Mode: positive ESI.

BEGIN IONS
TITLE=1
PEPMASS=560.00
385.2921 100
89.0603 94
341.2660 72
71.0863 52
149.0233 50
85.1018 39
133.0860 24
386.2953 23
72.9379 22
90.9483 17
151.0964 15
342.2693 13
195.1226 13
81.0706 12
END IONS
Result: By mass alone: 89.0603 C4H9O2+, 85.1018 C6H13+, 81.0706 C6H9+, 71.0863 C5H11+. Often a marker: 89.0603 (polyethylene glycol unit); isomers are possible. Eluted at 38.9 min.

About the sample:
MS platform: Q Exactive
Material: sewage sludge
Data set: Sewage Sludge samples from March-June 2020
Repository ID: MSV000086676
